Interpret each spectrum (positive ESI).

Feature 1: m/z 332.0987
strong (>30%): 332.0984 [C14H14N5O5+ precursor] 290.0877 [C12H12N5O4+] 205.0719 [C9H9N4O2+]
medium (5-30%): 86.0963 70.0654 [C4H8N+] 229.0717 [C11H9N4O2+] 84.0808 272.0778 [C12H10N5O3+] 72.0809 129.1020 217.0721 [C10H9N4O2+] 286.0921 [C13H12N5O3+] 120.0807 [C8H10N+] 231.0873 [C11H11N4O2+] 163.0613 [C7H7N4O+] 100.0392 [C4H6NO2+] 56.0499 [C3H6N+] 110.0712 [C5H8N3+] 244.0823 [C11H10N5O2+] 84.0443 [C4H6NO+] 127.0324
weak (<5%): 69.0700 [C5H9+] 60.0447 [C2H6NO+] 175.0615 [C8H7N4O+] 88.0392 [C3H6NO2+] 112.0869 245.0661 [C11H9N4O3+] 74.0602 [C3H8NO+]
Annotation?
Ion formula probably C14H14N5O5+. Confidence 0.81. RT 2.5 min.

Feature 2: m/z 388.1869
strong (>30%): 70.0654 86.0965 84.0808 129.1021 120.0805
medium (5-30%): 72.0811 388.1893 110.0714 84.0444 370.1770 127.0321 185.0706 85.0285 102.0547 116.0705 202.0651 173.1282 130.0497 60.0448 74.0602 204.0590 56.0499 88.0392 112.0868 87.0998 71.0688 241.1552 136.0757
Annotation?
Candidate ion formulas, none certain: C20H26N3O5+, score 0.58. The first would be C20H25N3O5 as [M+H]+. Under C20H26N3O5+: assigned ions: 370.1770 C20H24N3O4+, 241.1552 C12H21N2O3+, 202.0651 C15H8N+, 185.0706 C11H9N2O+, 173.1282 C8H17N2O2+, 136.0757 C8H10NO+, 130.0497 C5H8NO3+, 129.1021 C6H13N2O+, 120.0805 C8H10N+, 116.0705 C5H10NO2+, 112.0868 C5H10N3+, 110.0714 C5H8N3+, 102.0547 C4H8NO2+, 88.0392 C3H6NO2+, 86.0965 C5H12N+, 85.0285 C4H5O2+, 84.0808 C5H10N+, 84.0444 C4H6NO+, 74.0602 C3H8NO+, 72.0811 C4H10N+, 70.0654 C4H8N+, 60.0448 C2H6NO+, 56.0499 C3H6N+. Neutral losses: H2O to 370.1770. RT 2.5 min.

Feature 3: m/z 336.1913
strong (>30%): 143.1178 [C7H15N2O+] 72.0810 [C4H10N+]
medium (5-30%): 171.1126 [C8H15N2O2+] 120.0807 [C8H10N+] 86.0964 [C5H12N+] 166.0863 [C9H12NO2+] 70.0654 [C4H8N+] 84.0808 [C5H10N+] 129.1020 [C6H13N2O+] 110.0712 [C5H8N3+] 152.0565 84.0444 [C4H6NO+]
Best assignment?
[M+H]+ of C17H25N3O4; a weak lead is Ala-Val-Phe, CC(N)C(=O)NC(C(=O)NC(Cc1ccccc1)C(=O)O)C(C)C or something close to it. Class: Polypeptides. Confidence 0.53. RT 2.6 min.
Structure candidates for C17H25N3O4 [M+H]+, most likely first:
  Ala-Val-Phe, CC(N)C(=O)NC(C(=O)NC(Cc1ccccc1)C(=O)O)C(C)C: 25%
  Val-Ala-Phe, CC(NC(=O)C(N)C(C)C)C(=O)NC(Cc1ccccc1)C(=O)O: 7%
  none of these: 68%

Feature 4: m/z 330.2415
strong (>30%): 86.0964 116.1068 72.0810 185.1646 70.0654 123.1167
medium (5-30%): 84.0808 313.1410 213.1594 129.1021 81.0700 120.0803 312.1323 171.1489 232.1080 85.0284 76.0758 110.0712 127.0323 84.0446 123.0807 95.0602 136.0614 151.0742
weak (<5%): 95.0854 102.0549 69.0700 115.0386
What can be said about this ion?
Candidate ion formulas, none certain: C21H32NO2+, score 0.17. Low-mass fragments fit 136.0614 C5H6N5+, 129.1021 C6H13N2O+, 123.1167 C9H15+, 123.0807 C8H11O+, 120.0803 C8H10N+, 116.1068 C6H14NO+, 110.0712 C5H8N3+, 95.0602 C5H7N2+, 86.0964 C5H12N+, 85.0284 C4H5O2+, 84.0808 C5H10N+, 84.0446 C4H6NO+, 81.0700 C6H9+, 76.0758 C3H10NO+, 72.0810 C4H10N+, 70.0654 C4H8N+. Commonly read as 86.0964 (leucine or isoleucine immonium), 84.0808 (lysine or pipecolate immonium), 70.0654 (proline immonium), though other structures fit. RT 2.6 min.

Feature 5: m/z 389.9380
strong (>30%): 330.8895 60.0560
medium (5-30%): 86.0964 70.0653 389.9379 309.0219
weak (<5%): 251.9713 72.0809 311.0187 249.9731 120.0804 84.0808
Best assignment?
Low-mass fragments fit 86.0964 C5H12N+, 70.0653 C4H8N+. RT 2.7 min.

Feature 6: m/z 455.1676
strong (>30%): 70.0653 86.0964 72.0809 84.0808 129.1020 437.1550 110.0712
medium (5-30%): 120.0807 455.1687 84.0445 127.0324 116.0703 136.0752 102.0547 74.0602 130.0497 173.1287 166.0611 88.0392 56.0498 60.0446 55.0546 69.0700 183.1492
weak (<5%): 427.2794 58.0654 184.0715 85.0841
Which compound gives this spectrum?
Candidate ion formulas, none certain: C21H23N6O6+, score 0.49. Low-mass fragments fit 173.1287 C8H17N2O2+, 136.0752 C8H10NO+, 130.0497 C5H8NO3+, 129.1020 C6H13N2O+, 120.0807 C8H10N+, 116.0703 C5H10NO2+, 110.0712 C5H8N3+, 102.0547 C4H8NO2+, 88.0392 C3H6NO2+, 86.0964 C5H12N+, 84.0808 C5H10N+, 84.0445 C4H6NO+, 74.0602 C3H8NO+, 72.0809 C4H10N+, 70.0653 C4H8N+, 69.0700 C5H9+, 60.0446 C2H6NO+, 56.0498 C3H6N+, 55.0546 C4H7+. Commonly read as 120.0807 (phenylalanine immonium), 110.0712 (histidine immonium), 84.0808 (lysine or pipecolate immonium), though other structures fit. RT 2.7 min.

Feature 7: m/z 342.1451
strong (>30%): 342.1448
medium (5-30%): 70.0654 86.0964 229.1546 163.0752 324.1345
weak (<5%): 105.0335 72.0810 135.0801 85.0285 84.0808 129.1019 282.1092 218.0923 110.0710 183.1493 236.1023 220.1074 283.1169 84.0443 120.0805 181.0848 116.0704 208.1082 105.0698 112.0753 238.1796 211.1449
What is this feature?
Neutral losses: H2O to 324.1345. Low-mass fragments fit 135.0801 C9H11O+, 129.1019 C6H13N2O+, 120.0805 C8H10N+, 116.0704 C5H10NO2+, 112.0753 C6H10NO+, 110.0710 C5H8N3+, 105.0698 C8H9+, 86.0964 C5H12N+, 85.0285 C4H5O2+, 84.0808 C5H10N+, 84.0443 C4H6NO+, 72.0810 C4H10N+, 70.0654 C4H8N+. Commonly read as 110.0710 (histidine immonium), 84.0808 (lysine or pipecolate immonium), 70.0654 (proline immonium), though other structures fit. RT 2.7 min.

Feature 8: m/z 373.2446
strong (>30%): 86.0964 [C5H12N+]
medium (5-30%): 242.1496 [C11H20N3O3+] 129.1020 [C6H13N2O+] 131.1177 [C6H15N2O+] 70.0653 [C4H8N+] 84.0808 [C5H10N+] 72.0810 [C4H10N+] 243.1341 [C11H19N2O4+] 225.1229 [C11H17N2O3+] 197.1284 [C10H17N2O2+]
weak (<5%): 120.0804 [C8H10N+] 132.1016 [C6H14NO2+] 84.0444 [C4H6NO+]
Annotation?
[M+H]+ of C17H32N4O5; a weak lead is Gln-Leu-Ile, CCC(C)C(NC(=O)C(CC(C)C)NC(=O)C(N)CCC(N)=O)C(=O)O or something close to it. Confidence 0.51. RT 2.7 min.

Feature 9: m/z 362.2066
strong (>30%): 70.0653 [C4H8N+] 120.0806 [C8H10N+] 215.1387 [C10H19N2O3+] 116.0704 [C5H10NO2+] 86.0964 [C5H12N+] 72.0810 [C4H10N+]
medium (5-30%): 219.1492 [C13H19N2O+] 84.0809 [C5H10N+] 129.1024 [C6H13N2O+] 217.1325 [C13H17N2O+] 362.2057 [C19H28N3O4+ precursor] 127.0323 110.0711 [C5H8N3+] 84.0445 [C4H6NO+] 245.1279 [C14H17N2O2+] 263.1389 [C14H19N2O3+] 247.1443 [C14H19N2O2+]
weak (<5%): 152.0566 169.1329 [C9H17N2O+]
Annotation?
C19H28N3O4+; most likely C19H27N3O4 as [M+H]+. No structure assigned. Confidence 0.77. RT 2.8 min.
Structure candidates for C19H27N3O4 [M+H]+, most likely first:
  Pro-Phe-Val, CC(C)C(NC(=O)C(Cc1ccccc1)NC(=O)C1CCCN1)C(=O)O: 9%
  Phe-Pro-Val, CC(C)C(NC(=O)C1CCCN1C(=O)C(N)Cc1ccccc1)C(=O)O: 3%
  none of these: 88%

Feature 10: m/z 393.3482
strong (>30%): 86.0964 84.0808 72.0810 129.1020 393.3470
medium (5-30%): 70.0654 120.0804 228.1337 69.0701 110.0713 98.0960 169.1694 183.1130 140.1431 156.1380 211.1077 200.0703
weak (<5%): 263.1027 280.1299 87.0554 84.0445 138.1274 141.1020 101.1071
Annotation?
Candidate ion formulas, none certain: C24H45N2O2+, score 0.19. Low-mass fragments fit 169.1694 C10H21N2+, 156.1380 C9H18NO+, 140.1431 C9H18N+, 129.1020 C6H13N2O+, 120.0804 C8H10N+, 110.0713 C5H8N3+, 98.0960 C6H12N+, 86.0964 C5H12N+, 84.0808 C5H10N+, 72.0810 C4H10N+, 70.0654 C4H8N+, 69.0701 C5H9+. Commonly read as 86.0964 (leucine or isoleucine immonium), 84.0808 (lysine or pipecolate immonium), 70.0654 (proline immonium), though other structures fit. RT 2.8 min.

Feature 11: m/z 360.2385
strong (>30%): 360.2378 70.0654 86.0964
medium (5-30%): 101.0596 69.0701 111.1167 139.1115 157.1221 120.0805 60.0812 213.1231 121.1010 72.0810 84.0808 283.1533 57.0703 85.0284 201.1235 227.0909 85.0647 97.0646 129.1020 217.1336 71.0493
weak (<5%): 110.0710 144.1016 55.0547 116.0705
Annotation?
Candidate ion formulas, none certain: C18H34NO6+, score 0.43. Low-mass fragments fit 157.1221 C9H17O2+, 144.1016 C7H14NO2+, 139.1115 C9H15O+, 129.1020 C6H13N2O+, 121.1010 C9H13+, 120.0805 C8H10N+, 116.0705 C5H10NO2+, 111.1167 C8H15+, 110.0710 C5H8N3+, 101.0596 C5H9O2+, 97.0646 C6H9O+, 86.0964 C5H12N+, 85.0647 C5H9O+, 85.0284 C4H5O2+, 84.0808 C5H10N+, 72.0810 C4H10N+, 71.0493 C4H7O+, 70.0654 C4H8N+, 69.0701 C5H9+, 60.0812 C3H10N+, 57.0703 C4H9+, 55.0547 C4H7+. Commonly read as 120.0805 (phenylalanine immonium), 86.0964 (leucine or isoleucine immonium), 85.0284 (the acylcarnitine marker), though other structures fit. RT 2.8 min.

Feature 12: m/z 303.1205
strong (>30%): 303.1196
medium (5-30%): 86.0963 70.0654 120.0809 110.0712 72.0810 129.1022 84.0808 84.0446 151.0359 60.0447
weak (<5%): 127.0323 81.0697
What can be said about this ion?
Low-mass fragments fit 129.1022 C6H13N2O+, 120.0809 C8H10N+, 110.0712 C5H8N3+, 86.0963 C5H12N+, 84.0808 C5H10N+, 84.0446 C4H6NO+, 81.0697 C6H9+, 72.0810 C4H10N+, 70.0654 C4H8N+, 60.0447 C2H6NO+. Commonly read as 120.0809 (phenylalanine immonium), 110.0712 (histidine immonium), 86.0963 (leucine or isoleucine immonium), though other structures fit. RT 2.8 min.

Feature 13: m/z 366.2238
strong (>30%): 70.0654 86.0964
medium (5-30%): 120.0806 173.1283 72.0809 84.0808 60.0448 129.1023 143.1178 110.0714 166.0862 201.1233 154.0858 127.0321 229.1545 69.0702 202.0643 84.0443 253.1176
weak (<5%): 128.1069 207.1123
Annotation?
Low-mass fragments fit 173.1283 C8H17N2O2+, 166.0862 C9H12NO2+, 154.0858 C8H12NO2+, 143.1178 C7H15N2O+, 129.1023 C6H13N2O+, 120.0806 C8H10N+, 110.0714 C5H8N3+, 86.0964 C5H12N+, 84.0808 C5H10N+, 84.0443 C4H6NO+, 72.0809 C4H10N+, 70.0654 C4H8N+, 69.0702 C5H9+, 60.0448 C2H6NO+. Commonly read as 120.0806 (phenylalanine immonium), 86.0964 (leucine or isoleucine immonium), 84.0808 (lysine or pipecolate immonium), though other structures fit. RT 2.9 min.

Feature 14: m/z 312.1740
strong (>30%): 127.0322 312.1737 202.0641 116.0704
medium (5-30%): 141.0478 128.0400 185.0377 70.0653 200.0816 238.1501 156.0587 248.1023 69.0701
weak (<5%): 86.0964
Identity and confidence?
Candidate ion formulas, none certain: C15H26N3O2S+, score 0.30. Low-mass fragments fit 116.0704 C5H10NO2+, 70.0653 C4H8N+, 69.0701 C5H9+. RT 2.9 min.

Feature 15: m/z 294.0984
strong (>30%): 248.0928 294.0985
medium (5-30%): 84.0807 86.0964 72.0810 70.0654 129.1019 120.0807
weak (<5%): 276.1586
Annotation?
Candidate ion formulas, none certain: C15H12N5O2+, score 0.64. Neutral losses: CH2O2 to 248.0928. Low-mass fragments fit 120.0807 C8H10N+, 86.0964 C5H12N+, 84.0807 C5H10N+, 72.0810 C4H10N+, 70.0654 C4H8N+. RT 2.9 min.

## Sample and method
Source given for the study: environmental samples
Mass spectrometer: Q Exactive
This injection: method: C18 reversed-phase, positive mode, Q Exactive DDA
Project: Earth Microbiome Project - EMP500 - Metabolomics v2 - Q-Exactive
